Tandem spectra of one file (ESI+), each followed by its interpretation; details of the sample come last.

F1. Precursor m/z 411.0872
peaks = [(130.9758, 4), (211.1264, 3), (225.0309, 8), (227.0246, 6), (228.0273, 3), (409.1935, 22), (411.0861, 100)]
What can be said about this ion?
Likely inorganic or metal-containing ion. A better scan would help confirm this. RT 5.3 min.

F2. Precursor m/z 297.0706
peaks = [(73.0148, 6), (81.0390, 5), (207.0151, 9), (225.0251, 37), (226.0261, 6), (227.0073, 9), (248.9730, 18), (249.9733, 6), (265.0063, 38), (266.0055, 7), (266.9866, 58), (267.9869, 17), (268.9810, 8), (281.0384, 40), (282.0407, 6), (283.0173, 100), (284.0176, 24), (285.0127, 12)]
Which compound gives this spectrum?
Likely metal adduct ion. RT 5.3 min.

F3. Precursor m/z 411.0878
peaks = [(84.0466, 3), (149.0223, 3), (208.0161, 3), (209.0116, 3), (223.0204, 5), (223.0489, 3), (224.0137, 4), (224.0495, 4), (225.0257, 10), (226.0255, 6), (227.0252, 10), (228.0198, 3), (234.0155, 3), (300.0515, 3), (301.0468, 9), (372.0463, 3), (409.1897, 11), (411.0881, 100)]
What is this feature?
Likely inorganic or metal-containing ion. A better scan would help confirm this. RT 5.3 min.

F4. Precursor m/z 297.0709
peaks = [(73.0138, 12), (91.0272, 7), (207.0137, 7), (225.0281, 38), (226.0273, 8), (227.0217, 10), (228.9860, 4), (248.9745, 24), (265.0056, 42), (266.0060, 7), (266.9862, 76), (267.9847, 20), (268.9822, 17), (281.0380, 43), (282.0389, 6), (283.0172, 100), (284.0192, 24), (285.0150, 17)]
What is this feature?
Likely metal adduct ion. RT 5.3 min.

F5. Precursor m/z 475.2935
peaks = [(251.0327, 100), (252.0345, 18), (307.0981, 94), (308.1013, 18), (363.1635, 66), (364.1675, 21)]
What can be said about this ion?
Best ion formula, uncertain: C26H35N8O+. This ion alone may not settle the call. Some main peaks are unassigned, so the spectrum may be mixed. RT 5.7 min.

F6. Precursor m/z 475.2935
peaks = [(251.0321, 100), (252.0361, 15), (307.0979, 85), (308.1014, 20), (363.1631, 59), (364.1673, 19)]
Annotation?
Best ion formula, uncertain: C26H35N8O+. This ion alone may not settle the call. Some main peaks are unassigned, so the spectrum may be mixed. RT 5.7 min.

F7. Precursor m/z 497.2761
peaks = [(235.0294, 2), (385.1430, 3), (441.2121, 27, "C22H26N8NaO+ (loss of C4H8)"), (442.2142, 10), (497.2762, 100, "precursor")]
Which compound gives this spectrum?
Best ion formula, uncertain: C26H34N8NaO+. A better scan would help confirm this. RT 5.7 min.

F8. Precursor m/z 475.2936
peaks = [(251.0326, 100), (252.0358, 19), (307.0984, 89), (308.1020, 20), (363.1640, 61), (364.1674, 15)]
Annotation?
Best ion formula, uncertain: C26H35N8O+. This ion alone may not settle the call. Some main peaks are unassigned, so the spectrum may be mixed. RT 5.7 min.

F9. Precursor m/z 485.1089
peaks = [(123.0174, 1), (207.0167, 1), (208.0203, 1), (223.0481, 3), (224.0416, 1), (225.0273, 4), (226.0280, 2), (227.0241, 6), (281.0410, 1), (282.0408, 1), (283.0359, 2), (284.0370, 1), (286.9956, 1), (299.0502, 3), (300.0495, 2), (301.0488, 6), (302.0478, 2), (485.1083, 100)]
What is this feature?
Likely siloxane background ion. A better scan would help confirm this. RT 5.7 min.

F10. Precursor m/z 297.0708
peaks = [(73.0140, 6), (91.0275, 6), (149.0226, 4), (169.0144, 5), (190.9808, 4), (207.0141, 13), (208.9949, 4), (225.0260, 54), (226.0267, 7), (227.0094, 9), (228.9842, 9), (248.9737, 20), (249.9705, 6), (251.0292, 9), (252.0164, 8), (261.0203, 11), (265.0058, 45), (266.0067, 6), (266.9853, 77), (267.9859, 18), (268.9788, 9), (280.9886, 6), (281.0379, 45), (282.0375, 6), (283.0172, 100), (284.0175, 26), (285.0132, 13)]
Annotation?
Likely metal adduct ion. RT 5.8 min.

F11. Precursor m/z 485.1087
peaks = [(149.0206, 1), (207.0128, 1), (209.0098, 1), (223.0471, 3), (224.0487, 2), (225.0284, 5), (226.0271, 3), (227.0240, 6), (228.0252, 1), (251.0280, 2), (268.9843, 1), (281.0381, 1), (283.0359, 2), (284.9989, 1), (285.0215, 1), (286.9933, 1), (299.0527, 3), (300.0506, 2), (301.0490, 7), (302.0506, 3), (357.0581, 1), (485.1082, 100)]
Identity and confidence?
Likely siloxane background ion. A better scan would help confirm this. RT 5.8 min.

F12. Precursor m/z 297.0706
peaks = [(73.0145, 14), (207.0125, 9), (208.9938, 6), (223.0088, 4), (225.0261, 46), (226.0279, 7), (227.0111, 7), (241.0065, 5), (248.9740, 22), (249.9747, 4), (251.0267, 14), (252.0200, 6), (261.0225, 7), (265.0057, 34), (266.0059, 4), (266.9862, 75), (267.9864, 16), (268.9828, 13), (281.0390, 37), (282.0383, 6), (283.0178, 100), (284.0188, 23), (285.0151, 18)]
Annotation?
Likely metal adduct ion. RT 5.8 min.

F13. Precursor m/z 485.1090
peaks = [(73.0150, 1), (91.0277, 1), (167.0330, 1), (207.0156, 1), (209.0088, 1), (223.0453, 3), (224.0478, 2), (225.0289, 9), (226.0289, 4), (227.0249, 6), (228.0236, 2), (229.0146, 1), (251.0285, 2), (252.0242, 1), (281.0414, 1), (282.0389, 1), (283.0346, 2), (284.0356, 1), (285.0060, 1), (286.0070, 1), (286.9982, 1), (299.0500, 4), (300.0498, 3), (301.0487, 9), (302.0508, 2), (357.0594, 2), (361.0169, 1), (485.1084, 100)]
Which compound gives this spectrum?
Likely siloxane background ion. A better scan would help confirm this. RT 5.8 min.

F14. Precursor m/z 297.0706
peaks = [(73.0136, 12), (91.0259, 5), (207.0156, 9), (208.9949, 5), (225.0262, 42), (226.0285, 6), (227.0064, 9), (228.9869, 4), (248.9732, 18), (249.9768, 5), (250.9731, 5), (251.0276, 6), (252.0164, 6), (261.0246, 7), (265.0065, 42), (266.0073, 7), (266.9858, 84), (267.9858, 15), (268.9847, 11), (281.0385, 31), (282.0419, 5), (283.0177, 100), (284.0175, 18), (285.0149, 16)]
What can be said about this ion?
Likely metal adduct ion. RT 5.8 min.

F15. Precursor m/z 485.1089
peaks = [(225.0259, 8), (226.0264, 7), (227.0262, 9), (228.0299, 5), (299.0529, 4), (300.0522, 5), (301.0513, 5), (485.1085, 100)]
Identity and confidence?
Likely siloxane background ion. A better scan would help confirm this. RT 5.9 min.

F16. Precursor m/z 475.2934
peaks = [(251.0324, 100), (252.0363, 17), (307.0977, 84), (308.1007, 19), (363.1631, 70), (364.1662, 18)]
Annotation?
Best ion formula, uncertain: C26H35N8O+. This ion alone may not settle the call. Some main peaks are unassigned, so the spectrum may be mixed. RT 5.9 min.

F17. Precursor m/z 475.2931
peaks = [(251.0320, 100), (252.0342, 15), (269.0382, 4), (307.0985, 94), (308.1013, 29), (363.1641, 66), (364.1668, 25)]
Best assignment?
Best ion formula, uncertain: C26H35N8O+. This ion alone may not settle the call. Some main peaks are unassigned, so the spectrum may be mixed. RT 5.9 min.

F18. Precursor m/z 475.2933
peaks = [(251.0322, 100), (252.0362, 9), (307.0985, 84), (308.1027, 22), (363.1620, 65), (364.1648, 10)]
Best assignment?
Best ion formula, uncertain: C26H35N8O+. This ion alone may not settle the call. Some main peaks are unassigned, so the spectrum may be mixed. RT 5.9 min.

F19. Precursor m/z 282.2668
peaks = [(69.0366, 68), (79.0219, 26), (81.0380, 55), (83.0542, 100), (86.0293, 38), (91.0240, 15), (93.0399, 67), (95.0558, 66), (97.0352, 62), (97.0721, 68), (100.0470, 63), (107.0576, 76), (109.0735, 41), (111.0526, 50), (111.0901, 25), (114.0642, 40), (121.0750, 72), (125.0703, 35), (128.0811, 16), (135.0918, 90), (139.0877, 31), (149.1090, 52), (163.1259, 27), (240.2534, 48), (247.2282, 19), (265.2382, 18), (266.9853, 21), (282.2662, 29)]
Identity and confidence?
Neutral losses: H2O + NH3 to 247.2282. RT 6.0 min.

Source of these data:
Mass spectrometer: impact HD
Run type: pooled QC
Data set: Human Skin Microbiome Isolates
Tags: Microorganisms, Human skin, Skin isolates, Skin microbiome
